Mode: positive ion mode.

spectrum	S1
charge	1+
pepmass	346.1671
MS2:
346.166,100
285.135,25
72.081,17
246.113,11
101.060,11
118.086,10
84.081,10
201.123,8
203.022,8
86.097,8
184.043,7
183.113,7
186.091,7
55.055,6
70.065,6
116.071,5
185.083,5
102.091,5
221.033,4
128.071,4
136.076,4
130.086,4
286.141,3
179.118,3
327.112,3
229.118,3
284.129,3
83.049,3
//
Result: Small ions: 118.086 C5H12NO2+, 116.071 C5H10NO2+, 86.097 C5H12N+, 84.081 C5H10N+, 72.081 C4H10N+, 70.065 C4H8N+, 55.055 C4H7+. RT 1.0 min.

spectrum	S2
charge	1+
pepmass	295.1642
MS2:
295.165,100 [C15H23N2O4+ precursor]
195.113,21 [C10H15N2O2+]
101.060,14 [C5H9O2+]
86.097,14 [C5H12N+]
55.055,8 [C4H7+]
120.081,7 [C8H10N+]
177.102,7 [C10H13N2O+]
277.118,6
84.081,5 [C5H10N+]
72.081,5 [C4H10N+]
83.049,4 [C5H7O+]
166.086,4 [C9H12NO2+]
70.065,4 [C4H8N+]
231.112,3 [C13H15N2O2+]
84.045,3 [C4H6NO+]
149.107,3 [C9H13N2+]
276.135,3
83.061,2 [C4H7N2+]
130.086,2 [C6H12NO2+]
277.154,2 [C15H21N2O3+]
114.091,2 [C6H12NO+]
133.076,2 [C8H9N2+]
136.075,2 [C8H10NO+]
114.128,2 [C7H16N+]
178.086,2 [C10H12NO2+]
162.055,1 [C9H8NO2+]
95.060,1 [C5H7N2+]
249.124,1 [C13H17N2O3+]
//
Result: Composition C15H23N2O4+; not identified further. A better scan would help confirm this. RT 0.8 min.

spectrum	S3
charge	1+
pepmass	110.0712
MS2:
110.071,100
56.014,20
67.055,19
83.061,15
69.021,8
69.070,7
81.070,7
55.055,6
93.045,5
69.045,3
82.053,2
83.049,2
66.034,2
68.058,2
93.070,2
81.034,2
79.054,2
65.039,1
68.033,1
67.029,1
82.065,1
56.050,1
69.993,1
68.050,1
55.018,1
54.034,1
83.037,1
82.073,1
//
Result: Ion C5H8N3+, likely [M+H]+ of C5H7N3; structure open. RT 0.4 min.

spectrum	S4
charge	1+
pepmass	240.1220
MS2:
240.123,100 [C12H18NO4+ precursor]
140.071,47 [C7H10NO2+]
194.081,45 [C10H12NO3+]
204.065,28
224.092,25 [C11H14NO4+]
101.060,25 [C5H9O2+]
222.076,25
222.149,23
222.111,20 [C12H16NO3+]
55.055,20 [C4H7+]
176.107,17 [C11H14NO+]
95.049,16 [C6H7O+]
84.081,15 [C5H10N+]
87.044,13 [C4H7O2+]
72.081,12 [C4H10N+]
193.134,11
83.049,11 [C5H7O+]
166.086,10 [C9H12NO2+]
123.044,10 [C7H7O2+]
70.065,10 [C4H8N+]
136.076,8 [C8H10NO+]
100.076,8 [C5H10NO+]
221.130,8
110.060,8 [C6H8NO+]
86.097,8 [C5H12N+]
165.055,7 [C9H9O3+]
180.101,7 [C10H14NO2+]
176.071,7 [C10H10NO2+]
//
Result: Ion formula probably C12H18NO4+. RT 0.8 min.
Ranked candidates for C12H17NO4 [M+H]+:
  CCOC(=O)c1[nH]c(C)c(CCC(=O)O)c1C 0.32
  none of these 0.68

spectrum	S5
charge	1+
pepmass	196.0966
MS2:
196.097,100 [C10H14NO3+ precursor]
179.082,44
70.065,28 [C4H8N+]
151.086,17
178.122,16
150.091,15 [C9H12NO+]
161.071,14
178.086,11 [C10H12NO2+]
136.076,11 [C8H10NO+]
153.102,8
140.045,8
149.071,8
126.091,7 [C7H12NO+]
55.055,7 [C4H7+]
101.060,7 [C5H9O2+]
151.039,7 [C8H7O3+]
72.081,7 [C4H10N+]
133.076,7
137.084,6 [C8H11NO+•]
154.086,6 [C8H12NO2+]
84.081,6 [C5H10N+]
137.060,6 [C8H9O2+]
162.055,6 [C9H8NO2+]
179.116,6
168.102,6 [C9H14NO2+]
120.081,5 [C8H10N+]
122.097,5 [C8H12N+]
93.070,5 [C7H9+]
//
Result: Ion C10H14NO3+, likely [M+H]+ of C10H13NO3; structure open. RT 0.9 min.

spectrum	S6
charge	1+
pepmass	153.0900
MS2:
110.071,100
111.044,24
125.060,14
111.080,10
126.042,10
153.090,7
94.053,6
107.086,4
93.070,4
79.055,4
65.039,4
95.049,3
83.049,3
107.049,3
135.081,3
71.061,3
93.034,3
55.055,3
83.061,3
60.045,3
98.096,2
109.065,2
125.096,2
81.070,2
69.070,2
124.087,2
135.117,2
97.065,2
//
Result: Ion C9H13O2+, likely [M+H]+ of C9H12O2; structure open. RT 0.4 min.

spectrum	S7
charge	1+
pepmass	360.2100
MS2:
86.097,100 [C5H12N+]
129.102,67 [C6H13N2O+]
185.165,67 [C10H21N2O+]
84.081,54 [C5H10N+]
72.081,52 [C4H10N+]
213.160,26 [C11H21N2O2+]
343.186,19 [C16H27N2O6+]
186.112,16 [C9H16NO3+]
70.065,14 [C4H8N+]
100.076,14 [C5H10NO+]
148.060,13 [C5H10NO4+]
116.071,10 [C5H10NO2+]
154.086,9 [C8H12NO2+]
130.106,8
130.086,8 [C6H12NO2+]
199.181,7 [C11H23N2O+]
86.060,7 [C4H8NO+]
247.129,6 [C10H19N2O5+]
261.144,6 [C11H21N2O5+]
228.170,6 [C11H22N3O2+]
183.149,6 [C10H19N2O+]
156.077,6 [C6H10N3O2+]
101.107,5 [C5H13N2+]
110.071,5 [C5H8N3+]
101.060,5 [C5H9O2+]
128.070,4 [C6H10NO2+]
112.076,4
147.112,4
//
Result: [M+H]+ of C16H29N3O6; a weak lead is Leu-Val-Glu, CC(C)CC(N)C(=O)NC(C(=O)NC(CCC(=O)O)C(=O)O)C(C)C or something close to it. Class: Polypeptides. RT 0.7 min.
Ranked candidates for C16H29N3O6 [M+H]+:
  Val-Ile-Glu, CCC(C)C(NC(=O)C(N)C(C)C)C(=O)NC(CCC(=O)O)C(=O)O 0.06
  Leu-Val-Glu, CC(C)CC(N)C(=O)NC(C(=O)NC(CCC(=O)O)C(=O)O)C(C)C 0.04
  Ile-Val-Glu, CCC(C)C(N)C(=O)NC(C(=O)NC(CCC(=O)O)C(=O)O)C(C)C 0.04
  none of these 0.86

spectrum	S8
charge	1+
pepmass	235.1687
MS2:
235.169,100 [C15H23O2+ precursor]
95.086,24 [C7H11+]
57.070,23 [C4H9+]
179.107,21 [C11H15O2+]
81.070,19 [C6H9+]
109.101,18 [C8H13+]
88.022,14
123.117,8 [C9H15+]
83.086,7 [C6H11+]
119.086,6 [C9H11+]
217.124,6
67.055,5 [C5H7+]
217.195,5
93.071,5 [C7H9+]
121.101,5
91.054,4 [C7H7+]
147.117,4 [C11H15+]
111.117,4 [C8H15+]
91.927,4
63.957,4
133.101,4 [C10H13+]
69.070,4 [C5H9+]
63.961,3
//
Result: Likely 3,5-Ditert-butyl-4-hydroxybenzaldehyde, CC(C)(C)c1cc(C=O)cc(C(C)(C)C)c1O or a close isomer (C15H22O2, [M+H]+). RT 0.4 min.
Ranked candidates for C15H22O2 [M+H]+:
  3,5-Ditert-butyl-4-hydroxybenzaldehyde, CC(C)(C)c1cc(C=O)cc(C(C)(C)C)c1O 0.47
  3,5-Di-tert-butylsalicylaldehyde, CC(C)(C)c1cc(C=O)c(O)c(C(C)(C)C)c1 0.09
  none of these 0.44

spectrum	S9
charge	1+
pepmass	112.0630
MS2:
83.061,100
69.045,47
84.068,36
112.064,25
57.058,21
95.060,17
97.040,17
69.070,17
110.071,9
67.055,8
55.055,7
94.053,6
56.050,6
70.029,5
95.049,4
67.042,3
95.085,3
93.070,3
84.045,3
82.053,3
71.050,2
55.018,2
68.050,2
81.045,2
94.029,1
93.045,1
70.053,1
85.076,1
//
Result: Losses from the precursor: CO to 84.068. Small ions: 97.040 C4H5N2O+, 95.060 C5H7N2+, 83.061 C4H7N2+, 69.045 C3H5N2+, 67.055 C5H7+, 56.050 C3H6N+, 55.055 C4H7+. RT 0.3 min.

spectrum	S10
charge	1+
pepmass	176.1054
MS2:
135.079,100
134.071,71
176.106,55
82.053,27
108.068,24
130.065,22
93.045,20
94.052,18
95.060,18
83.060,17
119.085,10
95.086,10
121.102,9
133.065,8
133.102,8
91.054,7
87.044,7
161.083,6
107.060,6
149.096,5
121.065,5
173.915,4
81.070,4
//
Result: Ion formula probably C11H14NO+. The call may need more than this one scan. RT 0.5 min.

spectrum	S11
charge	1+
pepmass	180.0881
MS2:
180.088,100 [C7H10N5O+ precursor]
86.097,22
129.102,21
84.081,20 [C5H10N+]
138.055,16 [C5H6N4O+•]
163.123,12
135.067,11 [C6H7N4+]
149.046,11 [C6H5N4O+]
72.081,11
80.050,9 [C5H6N+]
134.096,9
151.062,9 [C6H7N4O+]
121.065,6 [C6H7N3+•]
152.093,6 [C6H10N5+]
101.060,6
138.092,6
139.061,6
134.060,5
70.066,5 [C4H8N+]
55.055,5 [C4H7+]
138.066,5 [C6H8N3O+]
152.057,5 [C5H6N5O+]
163.061,5 [C7H7N4O+]
135.080,5
56.965,4
137.060,4
152.071,4 [C6H8N4O+•]
108.044,4
//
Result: Composition C7H10N5O+; not identified further. A better scan would help confirm this. RT 0.7 min.
Ranked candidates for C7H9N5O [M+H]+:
  N2-Ethyl-guanine, CCNc1nc2nc[nH]c2c(=O)[nH]1 0.07
  CN(C)c1nc2nc[nH]c2c(=O)[nH]1 0.03
  none of these 0.90

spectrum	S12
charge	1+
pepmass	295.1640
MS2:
295.165,100 [C15H23N2O4+ precursor]
195.113,23 [C10H15N2O2+]
86.097,19 [C5H12N+]
101.060,13 [C5H9O2+]
120.081,10 [C8H10N+]
177.102,7 [C10H13N2O+]
55.055,7 [C4H7+]
166.086,6 [C9H12NO2+]
84.081,5 [C5H10N+]
72.081,5 [C4H10N+]
277.116,4
83.049,4 [C5H7O+]
231.113,4 [C13H15N2O2+]
84.045,4 [C4H6NO+]
136.076,3 [C8H10NO+]
276.135,3
70.065,3 [C4H8N+]
140.107,3 [C8H14NO+]
114.091,2 [C6H12NO+]
83.061,2 [C4H7N2+]
149.107,2 [C9H13N2+]
182.081,2 [C9H12NO3+]
133.076,2 [C8H9N2+]
162.091,2 [C10H12NO+]
95.060,2 [C5H7N2+]
130.087,1 [C6H12NO2+]
156.102,1 [C8H14NO2+]
249.123,1 [C13H17N2O3+]
//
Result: Ion C15H23N2O4+, likely [M+H]+ of C15H22N2O4; structure open. RT 1.0 min.

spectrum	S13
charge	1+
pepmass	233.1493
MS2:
74.060,100 [C3H8NO+]
86.097,27 [C5H12N+]
132.102,26 [C6H14NO2+]
187.144,15 [C9H19N2O2+]
186.138,15
233.149,13 [C10H21N2O4+ precursor]
56.050,8 [C3H6N+]
87.100,7
72.081,7 [C4H10N+]
184.133,7
146.027,6
215.139,5 [C10H19N2O3+]
192.032,3
185.137,3
58.066,3
84.045,3
166.123,3
168.128,3
101.071,3
100.076,2
169.133,2
84.081,2
73.084,2
167.127,1
186.112,1
134.081,1
70.065,1
75.064,1
//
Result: Ion C10H21N2O4+, likely [M+H]+ of C10H20N2O4; structure open. Class: Carboxylic acids and derivatives. RT 0.7 min.
Ranked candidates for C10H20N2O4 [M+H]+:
  Threonylleucine, CC(C)CC(NC(=O)C(N)C(C)O)C(=O)O 0.30
  Thr-Ile, CCC(C)C(NC(=O)C(N)C(C)O)C(=O)O 0.10
  none of these 0.60

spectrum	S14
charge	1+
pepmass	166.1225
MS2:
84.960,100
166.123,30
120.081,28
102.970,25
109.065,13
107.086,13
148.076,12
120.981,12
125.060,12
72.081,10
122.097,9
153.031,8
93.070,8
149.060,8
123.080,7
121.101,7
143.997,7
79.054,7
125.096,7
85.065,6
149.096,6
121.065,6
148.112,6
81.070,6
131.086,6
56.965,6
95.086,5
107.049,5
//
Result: Composition C10H16NO+; not identified further. Much of the strong signal is not assigned to this ion. RT 1.0 min.

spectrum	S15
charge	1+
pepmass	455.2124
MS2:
223.072,100 [C10H11N2O4+]
195.076,48 [C9H11N2O3+]
116.071,43 [C5H10NO2+]
322.140,26 [C15H20N3O5+]
294.144,18 [C14H20N3O4+]
230.139,13 [C11H20NO4+]
70.065,11 [C4H8N+]
72.081,7 [C4H10N+]
84.081,5 [C5H10N+]
224.074,5
122.060,4
226.107,4
437.205,4
130.086,3
184.133,2
232.144,2
216.102,2
128.071,2
215.139,2
196.079,2
134.096,2
179.081,2
110.071,2
156.077,2
161.071,2
86.097,2
166.049,1
//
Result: Ion formula probably C20H31N4O8+. Another ion of the same compound would help confirm this. RT 0.7 min.

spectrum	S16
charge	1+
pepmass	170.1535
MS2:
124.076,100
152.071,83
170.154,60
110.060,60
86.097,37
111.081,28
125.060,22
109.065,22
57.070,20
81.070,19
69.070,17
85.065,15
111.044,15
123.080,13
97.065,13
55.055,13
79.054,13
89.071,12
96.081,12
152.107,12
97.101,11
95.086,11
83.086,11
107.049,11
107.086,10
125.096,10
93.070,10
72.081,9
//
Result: Ion C10H20NO+, likely [M+H]+ of C10H19NO; structure open. RT 0.8 min.

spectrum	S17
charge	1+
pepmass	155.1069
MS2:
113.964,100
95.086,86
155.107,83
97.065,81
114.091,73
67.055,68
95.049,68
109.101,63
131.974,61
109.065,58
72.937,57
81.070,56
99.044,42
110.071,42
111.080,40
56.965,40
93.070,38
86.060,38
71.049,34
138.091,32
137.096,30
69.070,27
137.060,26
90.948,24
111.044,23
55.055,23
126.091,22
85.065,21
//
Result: Losses from the precursor: CH2O2 to 109.101, C2H6O to 109.065, C4H8 to 99.044, C2H4O2 to 95.086. Small ions: 109.101 C8H13+, 95.086 C7H11+, 93.070 C7H9+, 86.060 C4H8NO+, 81.070 C6H9+, 69.070 C5H9+, 67.055 C5H7+, 55.055 C4H7+. RT 1.0 min.

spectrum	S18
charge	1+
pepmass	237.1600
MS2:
237.160,100 [C13H21N2O2+ precursor]
137.107,53 [C8H13N2+]
218.093,43
166.086,41 [C9H12NO2+]
101.060,40 [C5H9O2+]
120.081,38 [C8H10N+]
55.055,21 [C4H7+]
192.102,15 [C11H14NO2+]
219.096,11
114.091,11 [C6H12NO+]
72.081,10 [C4H10N+]
83.049,9 [C5H7O+]
175.123,8 [C11H15N2+]
148.112,7 [C10H14N+]
192.066,6
84.081,6 [C5H10N+]
138.055,6 [C7H8NO2+]
221.129,5 [C12H17N2O2+]
150.066,5
87.044,4 [C4H7O2+]
142.050,4
122.096,4 [C8H12N+]
164.107,4 [C10H14NO+]
59.050,4 [C3H7O+]
139.123,3 [C8H15N2+]
191.118,3 [C11H15N2O+]
123.044,3 [C7H7O2+]
115.039,3
//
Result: Ion formula probably C13H21N2O2+. A better scan would help confirm this. RT 0.9 min.

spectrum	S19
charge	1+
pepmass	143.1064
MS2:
69.070,100 [C5H9+]
55.055,76 [C4H7+]
83.086,73 [C6H11+]
71.086,61 [C5H11+]
97.101,51 [C7H13+]
114.091,46
71.049,33 [C4H7O+]
143.107,32 [C8H15O2+ precursor]
125.096,31 [C8H13O+]
97.065,30 [C6H9O+]
57.070,24 [C4H9+]
107.085,23 [C8H11+]
85.065,18 [C5H9O+]
69.034,17 [C4H5O+]
83.049,16 [C5H7O+]
81.070,15 [C6H9+]
73.029,13 [C3H5O2+]
96.081,13
79.054,12 [C6H7+]
125.023,10
125.060,10
55.018,6 [C3H3O+]
87.044,5 [C4H7O2+]
98.060,5
72.089,5
57.034,5 [C3H5O+]
98.071,5
58.066,4
//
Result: Ion C8H15O2+, likely [M+H]+ of C8H14O2; structure open. RT 0.5 min.
Ranked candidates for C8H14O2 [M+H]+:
  CCCC1CCCC(=O)O1 0.10
  none of these 0.90

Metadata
Sample origin: Homo sapiens
Mass spectrometer: Q Exactive
Preparation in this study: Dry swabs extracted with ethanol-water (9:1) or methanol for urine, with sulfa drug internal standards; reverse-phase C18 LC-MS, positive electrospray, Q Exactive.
Extract: ethanol-water (9:1)
Material: feces
Clinical group: healthy
Method: C18 positive ESI, Q Exactive
Study: Amerindians UrbanizationGradient
MassIVE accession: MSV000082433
